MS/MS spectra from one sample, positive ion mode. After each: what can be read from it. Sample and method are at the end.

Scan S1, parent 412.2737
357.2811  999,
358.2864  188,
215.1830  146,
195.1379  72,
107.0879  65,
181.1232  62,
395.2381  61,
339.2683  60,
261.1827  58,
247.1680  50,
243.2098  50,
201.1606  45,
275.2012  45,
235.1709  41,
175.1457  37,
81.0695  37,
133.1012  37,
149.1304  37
Tentative composition C22H38NO6+. A better scan would help confirm this. Much of the strong signal is not assigned to this ion. Observed at 6.0 min.

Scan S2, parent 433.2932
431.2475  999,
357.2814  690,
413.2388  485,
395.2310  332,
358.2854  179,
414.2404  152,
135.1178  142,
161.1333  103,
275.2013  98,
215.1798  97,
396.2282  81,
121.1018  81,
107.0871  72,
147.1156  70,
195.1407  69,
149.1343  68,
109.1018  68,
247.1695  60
The ion is C24H42NaO5+. This ion alone may not settle the call. Much of the strong signal is not assigned to this ion. Observed at 6.0 min.

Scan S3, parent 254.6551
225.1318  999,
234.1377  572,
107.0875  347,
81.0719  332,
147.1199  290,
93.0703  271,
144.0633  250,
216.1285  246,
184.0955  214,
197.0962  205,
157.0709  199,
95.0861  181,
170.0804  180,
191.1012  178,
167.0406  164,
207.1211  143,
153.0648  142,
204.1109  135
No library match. No confident formula. Observed at 6.0 min.

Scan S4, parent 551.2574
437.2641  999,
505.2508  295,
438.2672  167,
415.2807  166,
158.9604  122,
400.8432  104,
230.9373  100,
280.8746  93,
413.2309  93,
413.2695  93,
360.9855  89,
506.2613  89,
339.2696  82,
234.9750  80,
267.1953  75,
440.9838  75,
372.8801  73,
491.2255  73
Tentative composition C30H40NaO8+. A better scan would help confirm this. Observed at 6.0 min.
Peak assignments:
  m/z 437.2641 C26H38NaO4+

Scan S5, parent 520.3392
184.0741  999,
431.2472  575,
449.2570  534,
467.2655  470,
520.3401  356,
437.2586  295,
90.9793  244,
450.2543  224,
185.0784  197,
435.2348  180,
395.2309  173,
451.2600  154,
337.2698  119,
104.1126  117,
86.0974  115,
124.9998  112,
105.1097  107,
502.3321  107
Tentative composition C26H51NO7P+. Class: Glycerophospholipids. Observed at 6.0 min.
Peak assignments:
  m/z 520.3401 C26H51NO7P+ (precursor)
  m/z 502.3321 C26H49NO6P+
  m/z 184.0741 C5H15NO4P+
  m/z 124.9998 C2H6O4P+
  m/z 86.0974 C5H12N+

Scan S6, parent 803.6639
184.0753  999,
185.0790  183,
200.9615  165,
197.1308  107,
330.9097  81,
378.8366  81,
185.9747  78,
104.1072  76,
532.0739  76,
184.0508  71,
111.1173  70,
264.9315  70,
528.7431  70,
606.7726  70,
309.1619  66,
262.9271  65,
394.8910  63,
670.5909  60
Tentative composition C45H92N2O7P+. Observed at 6.2 min.
Peak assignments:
  m/z 670.5909 C40H81NO4P+
  m/z 111.1173 C8H15+
  m/z 104.1072 C5H14NO+

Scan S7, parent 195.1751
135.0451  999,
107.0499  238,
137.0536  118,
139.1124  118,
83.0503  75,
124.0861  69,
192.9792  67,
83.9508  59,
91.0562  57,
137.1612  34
Likely formula C13H22O ([M+H]+, ion C13H23O+). Much of the strong signal is not assigned to this ion. Observed at 6.2 min.

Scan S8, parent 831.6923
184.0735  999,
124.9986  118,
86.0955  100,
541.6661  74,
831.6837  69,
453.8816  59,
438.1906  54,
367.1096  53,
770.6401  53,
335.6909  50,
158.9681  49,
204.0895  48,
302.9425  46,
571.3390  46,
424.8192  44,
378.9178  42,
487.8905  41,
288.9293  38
Tentative composition C47H96N2O7P+. Observed at 6.3 min.
Peak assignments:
  m/z 770.6401 C45H89NO6P+
  m/z 184.0735 C5H15NO4P+
  m/z 124.9986 C4HN2O3+
  m/z 86.0955 C5H12N+

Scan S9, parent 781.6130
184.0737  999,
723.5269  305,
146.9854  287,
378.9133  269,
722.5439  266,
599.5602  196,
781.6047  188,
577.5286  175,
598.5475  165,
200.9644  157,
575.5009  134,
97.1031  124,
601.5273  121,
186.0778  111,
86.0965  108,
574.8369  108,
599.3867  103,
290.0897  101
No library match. No confident formula. Precursor loses C3H9N to 722.5439. By mass alone: 97.1031 C7H13+, 86.0965 C5H12N+. Observed at 6.4 min.

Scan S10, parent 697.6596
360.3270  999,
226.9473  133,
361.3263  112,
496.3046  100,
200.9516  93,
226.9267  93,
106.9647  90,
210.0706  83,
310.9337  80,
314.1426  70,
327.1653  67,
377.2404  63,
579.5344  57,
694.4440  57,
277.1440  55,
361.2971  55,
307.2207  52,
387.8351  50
The ion is C44H86N2NaO2+. A better scan would help confirm this. Observed at 6.5 min.
Peak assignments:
  m/z 361.3263 C23H41N2O+

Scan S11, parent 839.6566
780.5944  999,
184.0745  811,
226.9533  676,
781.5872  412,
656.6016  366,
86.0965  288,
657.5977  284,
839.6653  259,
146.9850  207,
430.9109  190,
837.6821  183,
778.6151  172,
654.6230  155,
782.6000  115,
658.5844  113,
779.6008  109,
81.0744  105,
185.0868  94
A weak lead: PC O-40:5, C48H88NO7P, [M+NH4]+. A better scan would help confirm this. Observed at 6.6 min.
Peak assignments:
  m/z 839.6653 C48H92N2O7P+ (precursor)
  m/z 781.5872 C44H82N2O7P+
  m/z 780.5944 C45H83NO7P+
  m/z 779.6008 C46H84O7P+
  m/z 778.6151 C46H85NO6P+
  m/z 658.5844 C42H76NO4+
  m/z 656.6016 C43H78NO3+
  m/z 654.6230 C44H80NO2+
  m/z 184.0745 C5H15NO4P+
  m/z 146.9850 C4H4O4P+
  m/z 86.0965 C5H12N+

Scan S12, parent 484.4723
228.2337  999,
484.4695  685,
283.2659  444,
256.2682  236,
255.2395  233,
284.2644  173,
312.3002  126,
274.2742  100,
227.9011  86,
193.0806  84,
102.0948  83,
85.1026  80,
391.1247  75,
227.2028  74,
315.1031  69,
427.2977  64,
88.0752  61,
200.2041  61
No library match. Ranked ion formulas (unconfirmed): C30H62NO3+ (score 0.47, explains 42%). By mass alone: 88.0752 C4H10NO+, 85.1026 C6H13+. Observed at 6.7 min.

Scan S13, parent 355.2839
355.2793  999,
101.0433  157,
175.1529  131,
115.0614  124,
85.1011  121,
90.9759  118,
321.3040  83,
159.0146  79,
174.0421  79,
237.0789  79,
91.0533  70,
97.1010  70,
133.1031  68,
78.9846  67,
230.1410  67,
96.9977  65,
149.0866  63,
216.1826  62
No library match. No confident formula. By mass alone: 97.1010 C7H13+, 85.1011 C6H13+. Observed at 6.7 min.

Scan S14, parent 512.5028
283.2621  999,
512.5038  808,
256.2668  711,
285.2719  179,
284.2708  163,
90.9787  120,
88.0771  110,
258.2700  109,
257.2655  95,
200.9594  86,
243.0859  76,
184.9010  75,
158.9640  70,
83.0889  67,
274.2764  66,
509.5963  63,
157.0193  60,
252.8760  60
Tentative composition C32H66NO3+. Observed at 6.7 min.
Peak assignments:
  m/z 512.5038 C32H66NO3+ (precursor)
  m/z 283.2621 C18H35O2+
  m/z 274.2764 C16H36NO2+
  m/z 256.2668 C16H34NO+
  m/z 88.0771 C4H10NO+

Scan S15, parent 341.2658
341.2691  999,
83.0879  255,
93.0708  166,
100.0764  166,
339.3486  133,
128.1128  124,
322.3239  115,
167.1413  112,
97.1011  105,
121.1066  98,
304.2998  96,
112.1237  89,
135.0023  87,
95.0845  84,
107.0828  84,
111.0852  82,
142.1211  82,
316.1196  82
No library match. No confident formula. By mass alone: 97.1011 C7H13+, 93.0708 C7H9+. Observed at 6.7 min.

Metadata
MS platform: maXis
Run type: medium control
Strain: Clostridium orbiscindens CC43_001K
Extract: methanol
Medium: fecal culture medium with bile salts
Method: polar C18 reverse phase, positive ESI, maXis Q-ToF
Time: 72 h anaerobic incubation
Data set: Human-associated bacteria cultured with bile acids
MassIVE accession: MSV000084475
